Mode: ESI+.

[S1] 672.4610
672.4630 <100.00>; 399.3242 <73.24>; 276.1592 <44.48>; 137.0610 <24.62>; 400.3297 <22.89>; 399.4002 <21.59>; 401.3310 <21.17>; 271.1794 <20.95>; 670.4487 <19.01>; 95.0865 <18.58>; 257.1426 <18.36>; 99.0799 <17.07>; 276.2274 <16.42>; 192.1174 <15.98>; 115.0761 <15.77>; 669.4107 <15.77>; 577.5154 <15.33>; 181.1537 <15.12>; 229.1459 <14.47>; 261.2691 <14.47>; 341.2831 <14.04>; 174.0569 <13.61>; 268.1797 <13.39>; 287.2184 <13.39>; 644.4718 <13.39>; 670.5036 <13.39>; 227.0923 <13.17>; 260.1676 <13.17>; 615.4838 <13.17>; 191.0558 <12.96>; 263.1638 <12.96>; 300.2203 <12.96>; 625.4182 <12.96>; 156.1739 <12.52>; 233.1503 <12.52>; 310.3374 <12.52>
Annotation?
Small ions: 156.1739 C10H22N+, 137.0610 C8H9O2+, 115.0761 C6H11O2+, 95.0865 C7H11+. No confident formula. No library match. tR 11.3 min.

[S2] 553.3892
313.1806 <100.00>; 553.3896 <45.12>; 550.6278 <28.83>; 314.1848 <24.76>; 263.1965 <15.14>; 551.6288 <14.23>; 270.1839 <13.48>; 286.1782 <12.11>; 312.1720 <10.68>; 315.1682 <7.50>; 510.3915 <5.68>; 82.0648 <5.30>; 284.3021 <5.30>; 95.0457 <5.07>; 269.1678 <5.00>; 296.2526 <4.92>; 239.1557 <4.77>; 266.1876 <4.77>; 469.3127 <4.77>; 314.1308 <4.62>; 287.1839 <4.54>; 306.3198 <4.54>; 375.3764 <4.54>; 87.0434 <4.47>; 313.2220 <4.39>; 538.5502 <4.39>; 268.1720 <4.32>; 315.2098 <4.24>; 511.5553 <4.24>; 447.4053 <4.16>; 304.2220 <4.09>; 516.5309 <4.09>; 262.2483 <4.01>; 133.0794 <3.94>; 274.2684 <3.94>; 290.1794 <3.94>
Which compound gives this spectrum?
Tentatively vitamin e succinate, Cc1c(C)c2c(c(C)c1OC(=O)CCC(=O)O)CCC(C)(CCCC(C)CCCC(C)CCCC(C)C)O2 or a related isomer (C33H54O5, [M+Na]+). A better scan would help confirm this. tR 10.9 min.
Peak assignments: 553.3896 C33H54NaO5+ (precursor); 313.1806 C20H25O3+; 263.1965 C15H28NaO2+; 95.0457 C4H8NaO+; 87.0434 C4H7O2+
Possible structures for C33H54O5 [M+Na]+ (probability): vitamin e succinate, Cc1c(C)c2c(c(C)c1OC(=O)CCC(=O)O)CCC(C)(CCCC(C)CCCC(C)CCCC(C)C)O2 57%; other 43%

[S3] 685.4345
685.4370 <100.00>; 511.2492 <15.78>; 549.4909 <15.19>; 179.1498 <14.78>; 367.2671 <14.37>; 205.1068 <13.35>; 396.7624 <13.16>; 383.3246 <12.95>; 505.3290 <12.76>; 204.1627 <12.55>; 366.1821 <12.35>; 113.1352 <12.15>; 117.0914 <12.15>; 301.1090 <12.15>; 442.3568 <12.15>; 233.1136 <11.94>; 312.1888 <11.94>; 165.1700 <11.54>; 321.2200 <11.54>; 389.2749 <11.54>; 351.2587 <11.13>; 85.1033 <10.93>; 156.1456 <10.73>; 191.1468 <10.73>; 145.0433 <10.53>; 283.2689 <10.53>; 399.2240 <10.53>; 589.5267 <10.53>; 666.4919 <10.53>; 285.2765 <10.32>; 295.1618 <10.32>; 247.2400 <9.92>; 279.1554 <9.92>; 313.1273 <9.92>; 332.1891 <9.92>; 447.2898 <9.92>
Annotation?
The ion is C42H63NaO4P+. This ion alone may not settle the call. tR 9.4 min.

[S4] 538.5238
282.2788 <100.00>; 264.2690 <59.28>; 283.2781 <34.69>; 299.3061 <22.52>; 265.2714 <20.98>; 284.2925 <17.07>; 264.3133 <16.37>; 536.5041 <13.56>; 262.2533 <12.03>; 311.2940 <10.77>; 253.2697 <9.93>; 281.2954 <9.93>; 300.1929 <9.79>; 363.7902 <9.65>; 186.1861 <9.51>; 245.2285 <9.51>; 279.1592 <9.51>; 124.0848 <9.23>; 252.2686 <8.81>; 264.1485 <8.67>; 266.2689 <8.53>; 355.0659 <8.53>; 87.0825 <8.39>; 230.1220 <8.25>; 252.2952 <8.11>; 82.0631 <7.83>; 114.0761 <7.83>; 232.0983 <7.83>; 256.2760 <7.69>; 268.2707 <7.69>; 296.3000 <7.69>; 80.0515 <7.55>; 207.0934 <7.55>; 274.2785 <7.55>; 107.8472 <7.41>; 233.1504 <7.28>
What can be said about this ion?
Ion C34H68NO3+, likely [M+H]+ of C34H67NO3; structure open. A better scan would help confirm this. tR 11.1 min.
Peak assignments: 311.2940 C20H39O2+; 284.2925 C18H38NO+; 282.2788 C18H36NO+; 264.2690 C18H34N+; 262.2533 C18H32N+; 252.2686 C17H34N+; 245.2285 C18H29+; 186.1861 C11H24NO+

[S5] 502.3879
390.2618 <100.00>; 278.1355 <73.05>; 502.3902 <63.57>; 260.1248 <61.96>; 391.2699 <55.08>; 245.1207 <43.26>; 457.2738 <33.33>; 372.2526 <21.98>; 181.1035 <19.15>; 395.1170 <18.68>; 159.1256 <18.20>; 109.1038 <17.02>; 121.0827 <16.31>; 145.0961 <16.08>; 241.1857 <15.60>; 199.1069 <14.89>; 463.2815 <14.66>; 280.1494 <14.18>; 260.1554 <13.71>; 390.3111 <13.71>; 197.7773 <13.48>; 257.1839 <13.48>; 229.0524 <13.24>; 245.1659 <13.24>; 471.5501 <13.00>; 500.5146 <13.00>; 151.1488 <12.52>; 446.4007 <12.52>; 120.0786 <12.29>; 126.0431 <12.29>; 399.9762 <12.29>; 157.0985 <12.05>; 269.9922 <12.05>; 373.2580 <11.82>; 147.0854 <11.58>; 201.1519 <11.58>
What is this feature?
Small ions: 151.1488 C11H19+, 145.0961 C6H13N2O2+. No confident formula. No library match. tR 10.5 min.

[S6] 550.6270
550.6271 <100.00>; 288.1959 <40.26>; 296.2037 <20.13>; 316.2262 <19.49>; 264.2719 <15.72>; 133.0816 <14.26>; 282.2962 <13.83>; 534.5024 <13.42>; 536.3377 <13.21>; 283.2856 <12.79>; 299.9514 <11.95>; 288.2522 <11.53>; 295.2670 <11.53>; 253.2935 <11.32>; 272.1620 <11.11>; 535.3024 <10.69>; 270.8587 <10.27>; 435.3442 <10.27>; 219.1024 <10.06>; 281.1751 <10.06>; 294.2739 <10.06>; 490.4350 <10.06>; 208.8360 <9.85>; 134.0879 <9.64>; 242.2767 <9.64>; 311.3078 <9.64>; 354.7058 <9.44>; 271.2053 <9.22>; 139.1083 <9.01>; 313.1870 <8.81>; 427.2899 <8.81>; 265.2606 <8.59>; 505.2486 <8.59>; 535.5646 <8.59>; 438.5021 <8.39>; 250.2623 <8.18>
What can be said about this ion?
Tentative composition C38H80N+. A better scan would help confirm this. Some main peaks are unassigned, so the spectrum may be mixed. tR 11.6 min.

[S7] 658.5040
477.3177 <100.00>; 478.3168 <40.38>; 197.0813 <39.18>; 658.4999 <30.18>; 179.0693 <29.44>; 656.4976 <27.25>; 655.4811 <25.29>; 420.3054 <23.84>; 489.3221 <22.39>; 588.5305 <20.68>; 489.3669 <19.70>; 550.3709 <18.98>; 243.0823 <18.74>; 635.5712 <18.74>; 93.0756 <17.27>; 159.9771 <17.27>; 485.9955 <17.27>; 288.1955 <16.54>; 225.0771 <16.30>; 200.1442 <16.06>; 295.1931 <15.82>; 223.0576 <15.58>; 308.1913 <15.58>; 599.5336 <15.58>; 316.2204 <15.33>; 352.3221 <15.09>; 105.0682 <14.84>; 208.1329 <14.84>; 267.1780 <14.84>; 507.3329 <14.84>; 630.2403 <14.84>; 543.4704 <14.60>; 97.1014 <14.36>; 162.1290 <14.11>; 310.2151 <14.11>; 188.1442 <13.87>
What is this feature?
Small ions: 162.1290 C11H16N+, 97.1014 C7H13+. No confident formula. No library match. tR 11.2 min.

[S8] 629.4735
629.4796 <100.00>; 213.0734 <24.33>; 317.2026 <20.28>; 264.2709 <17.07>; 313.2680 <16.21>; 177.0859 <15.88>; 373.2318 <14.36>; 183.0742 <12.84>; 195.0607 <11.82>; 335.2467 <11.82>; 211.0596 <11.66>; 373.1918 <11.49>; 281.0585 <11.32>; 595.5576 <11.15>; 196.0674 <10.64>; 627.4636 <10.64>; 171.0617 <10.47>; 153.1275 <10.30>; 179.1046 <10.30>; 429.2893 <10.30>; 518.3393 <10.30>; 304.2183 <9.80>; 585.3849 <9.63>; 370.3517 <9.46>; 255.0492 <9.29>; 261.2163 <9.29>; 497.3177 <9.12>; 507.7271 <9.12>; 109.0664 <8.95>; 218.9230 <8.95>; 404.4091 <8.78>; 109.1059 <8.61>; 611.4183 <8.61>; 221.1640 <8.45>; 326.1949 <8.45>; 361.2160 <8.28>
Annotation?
Tentative composition C37H66NaO6+. A better scan would help confirm this. tR 11.3 min.

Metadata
Study organism: Homo sapiens
MS platform: maXis
Preparation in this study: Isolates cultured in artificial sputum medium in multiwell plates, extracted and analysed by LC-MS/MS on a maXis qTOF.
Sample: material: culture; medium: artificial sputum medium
Title: CF Strains ASM Media
